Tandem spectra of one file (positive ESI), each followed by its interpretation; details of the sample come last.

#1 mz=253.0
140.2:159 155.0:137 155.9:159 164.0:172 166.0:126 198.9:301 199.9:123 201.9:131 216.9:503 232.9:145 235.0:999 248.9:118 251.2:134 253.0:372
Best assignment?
Likely inorganic or metal-containing ion. It comes off at 1327 s.

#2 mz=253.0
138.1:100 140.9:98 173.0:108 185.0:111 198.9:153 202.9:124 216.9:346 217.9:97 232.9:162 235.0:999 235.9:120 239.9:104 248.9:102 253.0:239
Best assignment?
Likely inorganic or metal-containing ion. It comes off at 1289 s.

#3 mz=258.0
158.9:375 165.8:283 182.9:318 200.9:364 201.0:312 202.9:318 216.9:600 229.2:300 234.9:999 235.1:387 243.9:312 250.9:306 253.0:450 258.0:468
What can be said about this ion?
Likely inorganic or metal-containing ion. It comes off at 1176 s.

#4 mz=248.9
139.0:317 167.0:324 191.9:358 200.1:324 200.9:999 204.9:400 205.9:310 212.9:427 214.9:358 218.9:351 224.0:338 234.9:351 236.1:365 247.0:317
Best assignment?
Likely inorganic or metal-containing ion. It comes off at 1291 s.

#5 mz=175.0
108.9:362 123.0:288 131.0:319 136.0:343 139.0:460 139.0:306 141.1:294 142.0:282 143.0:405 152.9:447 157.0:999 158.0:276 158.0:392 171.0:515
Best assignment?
Likely inorganic or metal-containing ion. It comes off at 1298 s.

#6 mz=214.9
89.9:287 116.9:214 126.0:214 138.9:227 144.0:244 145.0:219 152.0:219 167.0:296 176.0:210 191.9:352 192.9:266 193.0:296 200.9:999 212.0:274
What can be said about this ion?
Likely inorganic or metal-containing ion. It comes off at 1180 s.

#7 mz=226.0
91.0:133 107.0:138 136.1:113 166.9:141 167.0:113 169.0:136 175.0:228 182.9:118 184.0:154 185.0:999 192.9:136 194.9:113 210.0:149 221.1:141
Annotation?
Likely inorganic or metal-containing ion. It comes off at 1283 s.

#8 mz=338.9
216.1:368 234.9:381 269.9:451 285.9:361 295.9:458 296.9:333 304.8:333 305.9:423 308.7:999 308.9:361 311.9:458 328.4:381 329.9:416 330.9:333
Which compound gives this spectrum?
Likely inorganic or metal-containing ion. It comes off at 1216 s.

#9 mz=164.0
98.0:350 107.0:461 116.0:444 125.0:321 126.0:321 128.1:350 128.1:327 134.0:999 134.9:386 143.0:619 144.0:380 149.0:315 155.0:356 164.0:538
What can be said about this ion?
Likely inorganic or metal-containing ion. It comes off at 1175 s.

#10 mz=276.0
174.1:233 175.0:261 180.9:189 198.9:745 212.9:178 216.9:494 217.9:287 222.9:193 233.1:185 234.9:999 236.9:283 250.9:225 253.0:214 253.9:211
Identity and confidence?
Likely inorganic or metal-containing ion. It comes off at 1351 s.

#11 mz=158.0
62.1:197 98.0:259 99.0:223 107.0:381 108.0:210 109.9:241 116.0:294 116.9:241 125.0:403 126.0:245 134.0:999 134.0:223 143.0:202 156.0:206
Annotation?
Likely inorganic or metal-containing ion. It comes off at 1287 s.

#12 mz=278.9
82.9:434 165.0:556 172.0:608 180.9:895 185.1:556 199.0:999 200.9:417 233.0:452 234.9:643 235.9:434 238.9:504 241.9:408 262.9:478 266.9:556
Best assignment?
Likely inorganic or metal-containing ion. It comes off at 1193 s.

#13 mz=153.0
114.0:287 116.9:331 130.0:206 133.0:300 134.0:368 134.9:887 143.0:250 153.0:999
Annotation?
Likely inorganic or metal-containing ion. It comes off at 1191 s.

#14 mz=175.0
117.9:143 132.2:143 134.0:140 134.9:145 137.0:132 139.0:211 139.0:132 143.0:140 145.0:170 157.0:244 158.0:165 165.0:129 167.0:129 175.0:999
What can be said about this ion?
Likely inorganic or metal-containing ion. It comes off at 1261 s.

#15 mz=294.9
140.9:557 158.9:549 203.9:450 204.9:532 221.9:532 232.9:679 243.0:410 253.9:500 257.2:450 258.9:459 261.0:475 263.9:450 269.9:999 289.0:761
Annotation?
Likely inorganic or metal-containing ion. It comes off at 1223 s.

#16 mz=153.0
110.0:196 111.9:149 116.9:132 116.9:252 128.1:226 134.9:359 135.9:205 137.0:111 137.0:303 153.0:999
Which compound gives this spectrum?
Likely inorganic or metal-containing ion. It comes off at 1272 s.

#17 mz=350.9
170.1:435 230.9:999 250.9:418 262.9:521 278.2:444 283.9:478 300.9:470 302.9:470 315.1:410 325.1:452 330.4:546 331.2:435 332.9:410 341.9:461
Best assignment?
Likely inorganic or metal-containing ion. It comes off at 1208 s.

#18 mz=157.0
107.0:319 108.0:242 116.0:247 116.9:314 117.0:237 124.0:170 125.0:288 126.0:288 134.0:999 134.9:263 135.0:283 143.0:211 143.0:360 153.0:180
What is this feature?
Likely inorganic or metal-containing ion. It comes off at 1314 s.

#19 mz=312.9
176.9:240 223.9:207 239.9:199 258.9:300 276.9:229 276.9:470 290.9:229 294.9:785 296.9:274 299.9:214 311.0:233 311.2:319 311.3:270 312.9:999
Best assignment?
Likely inorganic or metal-containing ion. It comes off at 1320 s.

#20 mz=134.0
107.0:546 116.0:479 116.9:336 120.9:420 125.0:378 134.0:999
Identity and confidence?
Likely inorganic or metal-containing ion. It comes off at 1235 s.

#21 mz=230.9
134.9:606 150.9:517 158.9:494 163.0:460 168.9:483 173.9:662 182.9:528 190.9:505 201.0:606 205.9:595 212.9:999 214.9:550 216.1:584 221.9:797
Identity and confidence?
Likely inorganic or metal-containing ion. It comes off at 1277 s.

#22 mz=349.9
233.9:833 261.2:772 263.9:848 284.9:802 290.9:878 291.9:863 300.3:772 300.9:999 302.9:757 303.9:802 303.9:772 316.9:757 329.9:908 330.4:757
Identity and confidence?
Likely inorganic or metal-containing ion. It comes off at 1250 s.

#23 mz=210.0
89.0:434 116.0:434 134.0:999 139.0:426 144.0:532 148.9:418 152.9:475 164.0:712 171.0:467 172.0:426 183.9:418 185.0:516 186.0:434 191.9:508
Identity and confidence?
Likely inorganic or metal-containing ion. It comes off at 1182 s.

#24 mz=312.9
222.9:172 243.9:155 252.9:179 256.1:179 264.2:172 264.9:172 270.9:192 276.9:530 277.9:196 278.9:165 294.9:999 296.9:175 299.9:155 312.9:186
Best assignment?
Likely inorganic or metal-containing ion. It comes off at 1231 s.

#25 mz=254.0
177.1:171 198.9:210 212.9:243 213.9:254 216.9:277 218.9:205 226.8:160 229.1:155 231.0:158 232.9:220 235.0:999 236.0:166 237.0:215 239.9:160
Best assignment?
Likely inorganic or metal-containing ion. It comes off at 1304 s.

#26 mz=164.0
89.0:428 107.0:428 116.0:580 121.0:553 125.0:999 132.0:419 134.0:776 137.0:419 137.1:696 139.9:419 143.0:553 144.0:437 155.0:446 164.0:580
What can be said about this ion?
Likely inorganic or metal-containing ion. It comes off at 1219 s.

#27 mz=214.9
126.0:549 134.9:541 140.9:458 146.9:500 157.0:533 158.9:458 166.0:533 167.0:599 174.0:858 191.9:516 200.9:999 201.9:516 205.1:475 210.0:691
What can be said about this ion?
Likely inorganic or metal-containing ion. It comes off at 1243 s.

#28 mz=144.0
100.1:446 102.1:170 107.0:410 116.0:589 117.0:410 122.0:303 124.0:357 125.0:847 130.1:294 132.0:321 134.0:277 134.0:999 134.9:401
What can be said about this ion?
Likely inorganic or metal-containing ion. It comes off at 1282 s.

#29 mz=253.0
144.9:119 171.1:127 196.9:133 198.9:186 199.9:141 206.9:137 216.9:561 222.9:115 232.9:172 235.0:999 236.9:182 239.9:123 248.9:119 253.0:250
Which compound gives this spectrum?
Likely inorganic or metal-containing ion. It comes off at 1223 s.

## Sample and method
Acquired on: maXis
Material: plant feed
Run type: medium control
Dose: 2 mg per 100 uL
Study: Autism MIA mouse model 20140808
Tags: proteomics
